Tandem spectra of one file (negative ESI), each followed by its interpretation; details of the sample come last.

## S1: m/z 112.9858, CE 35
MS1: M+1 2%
68.995 | 100 CF3- loss of CO2;
112.985 | 3 C2F3O2- precursor
Annotation?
Likely Trifluoroacetic acid, O=C(O)C(F)(F)F (C2HF3O2, [M-H]-). Class: Carboxylic acids and derivatives. This scan alone may not settle the call. Estimated probability 0.77. Retention time: 8.0 min.
Structure candidates for C2HF3O2 [M-H]-, most likely first: Trifluoroacetic acid, O=C(O)C(F)(F)F: 0.77; not listed: 0.23

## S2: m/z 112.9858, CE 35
68.995 | 100 CF3- loss of CO2
Annotation?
Likely Trifluoroacetic acid, O=C(O)C(F)(F)F (C2HF3O2, [M-H]-). Class: Carboxylic acids and derivatives. This scan alone may not settle the call. Estimated probability 0.77. Retention time: 8.0 min.
Structure candidates for C2HF3O2 [M-H]-, most likely first: Trifluoroacetic acid, O=C(O)C(F)(F)F: 0.77; not listed: 0.23

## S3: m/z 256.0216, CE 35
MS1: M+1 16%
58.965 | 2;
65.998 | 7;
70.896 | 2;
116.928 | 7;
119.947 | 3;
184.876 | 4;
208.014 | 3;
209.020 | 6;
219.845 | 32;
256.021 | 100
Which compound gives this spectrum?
Composition C8H6N3O7-; not identified further. This scan alone may not settle the call. Retention time: 7.9 min.

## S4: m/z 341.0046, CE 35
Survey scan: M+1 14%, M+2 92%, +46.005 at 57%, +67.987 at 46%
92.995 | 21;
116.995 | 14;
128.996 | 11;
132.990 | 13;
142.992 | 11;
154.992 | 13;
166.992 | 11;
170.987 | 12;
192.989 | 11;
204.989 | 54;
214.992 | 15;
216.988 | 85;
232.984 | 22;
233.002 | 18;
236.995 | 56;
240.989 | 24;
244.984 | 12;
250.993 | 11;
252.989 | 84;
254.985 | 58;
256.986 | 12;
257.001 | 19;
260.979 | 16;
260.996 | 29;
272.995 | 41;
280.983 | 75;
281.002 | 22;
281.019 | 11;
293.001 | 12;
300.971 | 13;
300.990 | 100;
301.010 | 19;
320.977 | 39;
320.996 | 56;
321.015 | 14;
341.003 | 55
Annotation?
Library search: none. Formula: undetermined. Neutral losses: HF to 320.996, CH4S to 293.001. Retention time: 8.0 min.

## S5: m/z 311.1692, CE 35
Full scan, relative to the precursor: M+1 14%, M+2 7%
146.961 | 1;
170.004 | 2;
174.956 | 2;
183.012 | 42 C8H7O3S- loss of C9H20;
184.019 | 3;
197.028 | 3 C9H9O3S- loss of C8H18;
202.992 | 4;
204.989 | 4;
222.998 | 4;
230.987 | 3;
250.993 | 8;
270.981 | 3;
270.999 | 6;
290.986 | 5;
291.005 | 4;
311.168 | 100 C17H27O3S- precursor
Annotation?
Ion C17H27O3S-, likely [M-H]- of C17H28O3S; structure open. This spectrum alone may not be enough to confirm it. Estimated probability 0.70. Retention time: 8.0 min.

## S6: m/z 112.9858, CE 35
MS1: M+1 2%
68.995 | 100 CF3- loss of CO2
Best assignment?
Likely Trifluoroacetic acid, O=C(O)C(F)(F)F (C2HF3O2, [M-H]-). Class: Carboxylic acids and derivatives. This scan alone may not settle the call. Estimated probability 0.77. Retention time: 7.9 min.
Structure candidates for C2HF3O2 [M-H]-, most likely first: Trifluoroacetic acid, O=C(O)C(F)(F)F: 0.77; not listed: 0.23

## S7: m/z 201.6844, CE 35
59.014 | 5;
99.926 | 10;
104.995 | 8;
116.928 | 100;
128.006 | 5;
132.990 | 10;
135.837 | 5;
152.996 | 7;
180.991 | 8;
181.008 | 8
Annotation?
Reads as inorganic or metal-containing ion. Estimated probability 0.80. The spectrum may be mixed. Retention time: 8.0 min.

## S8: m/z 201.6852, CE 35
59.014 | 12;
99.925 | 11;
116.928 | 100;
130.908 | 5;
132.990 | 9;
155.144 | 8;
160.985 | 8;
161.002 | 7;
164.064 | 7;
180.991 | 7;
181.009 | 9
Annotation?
Reads as inorganic or metal-containing ion. Estimated probability 0.80. The spectrum may be mixed. Retention time: 7.9 min.

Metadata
Sample origin: Homo sapiens
Instrument: Thermo Orbitrap Fusion Lumos Tribrid
Sample: material: pre-infusion CD19 CAR-T cells; clinical group: leukemia; method: reversed-phase negative mode; sample source: CAR-T cells; outcome: Short term responders
Project: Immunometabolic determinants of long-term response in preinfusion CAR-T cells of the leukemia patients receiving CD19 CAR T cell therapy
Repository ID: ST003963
